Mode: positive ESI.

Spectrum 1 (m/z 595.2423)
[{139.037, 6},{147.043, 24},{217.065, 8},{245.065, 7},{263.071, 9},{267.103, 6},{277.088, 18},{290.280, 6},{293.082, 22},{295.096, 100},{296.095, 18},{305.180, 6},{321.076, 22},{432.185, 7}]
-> C35H35N2O7+; most likely C35H34N2O7 as [M+H]+. No structure assigned. A better scan would help confirm this. Estimated probability 0.75. It comes off at 4.6 min.
Possible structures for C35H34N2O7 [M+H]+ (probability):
COc1cc(C2Oc3ccc(C=CC(=O)NCCc4ccc(O)cc4)cc3C2C(=O)NCCc2ccc(O)cc2)ccc1O 0.26
COc1cc(C=CC(=O)NCCc2ccc(O)cc2)cc2c1OC(c1ccc(O)cc1)C2C(=O)NCCc1ccc(O)cc1 (in silico) 0.05
something else 0.69

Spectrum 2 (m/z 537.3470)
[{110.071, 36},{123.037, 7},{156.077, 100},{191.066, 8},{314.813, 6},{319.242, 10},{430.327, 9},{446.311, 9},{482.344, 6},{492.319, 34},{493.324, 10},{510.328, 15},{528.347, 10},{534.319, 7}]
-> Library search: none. Formula: undetermined. Fragments with one fitting formula: 156.077 C6H10N3O2+, 110.071 C5H8N3+. Commonly read as 110.071 (histidine immonium), though other structures fit. It comes off at 4.6 min.

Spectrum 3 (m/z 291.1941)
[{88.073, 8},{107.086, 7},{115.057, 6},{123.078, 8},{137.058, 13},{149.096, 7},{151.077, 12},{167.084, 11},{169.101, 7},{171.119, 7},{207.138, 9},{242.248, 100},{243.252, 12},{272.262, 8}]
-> Best ion formula, uncertain: C18H27O3+. This spectrum alone may not be enough to confirm it. Some main peaks are unassigned, so the spectrum may be mixed. It comes off at 4.9 min.

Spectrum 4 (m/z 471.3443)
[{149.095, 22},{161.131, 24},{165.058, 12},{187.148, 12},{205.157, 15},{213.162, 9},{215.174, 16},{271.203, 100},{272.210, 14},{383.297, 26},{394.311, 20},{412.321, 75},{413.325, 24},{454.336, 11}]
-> Best ion formula, uncertain: C30H47O4+. Some main peaks are unassigned, so the spectrum may be mixed. It comes off at 5.1 min.

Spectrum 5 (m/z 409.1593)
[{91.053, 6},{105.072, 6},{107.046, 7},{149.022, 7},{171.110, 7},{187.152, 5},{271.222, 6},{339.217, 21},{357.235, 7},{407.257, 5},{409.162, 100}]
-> The ion is C22H26NaO6+. Another ion of the same compound would help confirm this. It comes off at 5.3 min.

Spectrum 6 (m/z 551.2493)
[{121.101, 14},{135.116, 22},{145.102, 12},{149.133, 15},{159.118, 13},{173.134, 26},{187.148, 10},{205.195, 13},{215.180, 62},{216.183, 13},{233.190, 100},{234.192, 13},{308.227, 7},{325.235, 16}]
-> A weak lead: SQMG 16:3, C25H42O11S, [M+H]+. Estimated probability 0.84. It comes off at 5.4 min.

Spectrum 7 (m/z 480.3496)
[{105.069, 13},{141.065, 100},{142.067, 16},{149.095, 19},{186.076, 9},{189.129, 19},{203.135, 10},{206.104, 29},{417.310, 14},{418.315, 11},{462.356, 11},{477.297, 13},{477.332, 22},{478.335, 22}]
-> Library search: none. Formula: undetermined. Fragments with one fitting formula: 105.069 C8H9+. It comes off at 5.4 min.

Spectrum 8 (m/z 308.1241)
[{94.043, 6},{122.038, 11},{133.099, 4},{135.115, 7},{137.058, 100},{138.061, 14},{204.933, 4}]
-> The ion is C17H19NNaO3+. Another ion of the same compound would help confirm this. It comes off at 5.9 min.

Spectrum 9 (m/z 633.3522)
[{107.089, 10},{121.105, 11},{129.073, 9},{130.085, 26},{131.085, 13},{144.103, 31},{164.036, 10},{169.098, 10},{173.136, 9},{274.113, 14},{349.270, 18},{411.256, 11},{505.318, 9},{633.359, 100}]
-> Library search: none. Formula: undetermined. Fragments with one fitting formula: 131.085 C10H11+. It comes off at 5.9 min.

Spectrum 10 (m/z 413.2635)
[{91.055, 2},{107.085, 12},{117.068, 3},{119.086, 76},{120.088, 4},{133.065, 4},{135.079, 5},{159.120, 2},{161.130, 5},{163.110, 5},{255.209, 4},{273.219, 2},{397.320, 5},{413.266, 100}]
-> Tentatively 7alpha-hydroxy-3-oxo-5beta-cholan-24-oate, CC(CCC(=O)O)C1CCC2C3C(O)CC4CC(=O)CCC4(C)C3CCC12C or a related isomer (C24H38O4, [M+Na]+). Estimated probability 0.53. It comes off at 6.1 min.
Possible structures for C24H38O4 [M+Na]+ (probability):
7alpha-hydroxy-3-oxo-5beta-cholan-24-oate, CC(CCC(=O)O)C1CCC2C3C(O)CC4CC(=O)CCC4(C)C3CCC12C 0.25
CC(CCC(=O)O)C1CCC2C3CC(=O)C4CC(O)CCC4(C)C3CCC12C 0.17
Apocholic acid, CC(CCC(=O)O)C1CCC2=C3CCC4CC(O)CCC4(C)C3CC(O)C21C 0.13
3beta-Hydroxy-11-oxo-5beta-cholan-24-oic Acid, CC(CCC(=O)O)C1CCC2C3CCC4CC(O)CCC4(C)C3C(=O)CC12C 0.07
something else 0.38

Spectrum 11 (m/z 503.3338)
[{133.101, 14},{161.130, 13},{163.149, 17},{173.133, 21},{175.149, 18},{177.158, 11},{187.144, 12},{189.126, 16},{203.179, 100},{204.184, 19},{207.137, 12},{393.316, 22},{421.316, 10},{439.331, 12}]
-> The ion is C30H47O6+. A better scan would help confirm this. Estimated probability 0.92. It comes off at 6.2 min.
Possible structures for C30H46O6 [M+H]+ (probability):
Medicagenic acid, CC1(C)CCC2(C(=O)O)CCC3(C)C(=CCC4C5(C)CC(O)C(O)C(C)(C(=O)O)C5CCC43C)C2C1 0.23
something else 0.77

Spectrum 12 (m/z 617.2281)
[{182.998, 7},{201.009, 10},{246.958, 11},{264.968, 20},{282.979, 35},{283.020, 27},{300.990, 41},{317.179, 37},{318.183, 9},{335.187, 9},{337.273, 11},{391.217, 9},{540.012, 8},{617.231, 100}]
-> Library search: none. Ranked ion formulas (unconfirmed): C26H41N4O9S2+ 0.13. It comes off at 6.3 min.

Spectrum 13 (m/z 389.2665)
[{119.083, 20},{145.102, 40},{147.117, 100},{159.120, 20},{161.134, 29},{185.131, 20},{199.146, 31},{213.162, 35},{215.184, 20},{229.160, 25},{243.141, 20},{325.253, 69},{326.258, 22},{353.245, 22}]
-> The ion is C24H37O4+. A better scan would help confirm this. It comes off at 6.3 min.

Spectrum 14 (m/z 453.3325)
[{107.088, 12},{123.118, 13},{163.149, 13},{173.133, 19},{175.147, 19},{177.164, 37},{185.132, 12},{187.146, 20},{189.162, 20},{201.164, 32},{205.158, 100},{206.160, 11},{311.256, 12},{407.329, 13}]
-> Best ion formula, uncertain: C30H45O3+. A better scan would help confirm this. Estimated probability 0.82. It comes off at 6.4 min.

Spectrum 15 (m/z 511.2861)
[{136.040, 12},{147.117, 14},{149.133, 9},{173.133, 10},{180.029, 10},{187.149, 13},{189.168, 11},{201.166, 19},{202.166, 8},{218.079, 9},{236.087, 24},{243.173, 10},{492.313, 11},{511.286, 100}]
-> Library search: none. Formula: undetermined. Fragments with one fitting formula: 173.133 C13H17+, 149.133 C11H17+, 147.117 C11H15+. It comes off at 6.4 min.

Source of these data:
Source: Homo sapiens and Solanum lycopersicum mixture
MS platform: maXis
Preparation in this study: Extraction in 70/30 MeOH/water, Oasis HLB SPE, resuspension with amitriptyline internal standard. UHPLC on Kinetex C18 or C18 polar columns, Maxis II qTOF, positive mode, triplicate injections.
Serum percent: 0
Material: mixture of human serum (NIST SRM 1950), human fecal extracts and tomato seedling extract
Extract: 70/30 methanol/water, SPE Oasis HLB
Data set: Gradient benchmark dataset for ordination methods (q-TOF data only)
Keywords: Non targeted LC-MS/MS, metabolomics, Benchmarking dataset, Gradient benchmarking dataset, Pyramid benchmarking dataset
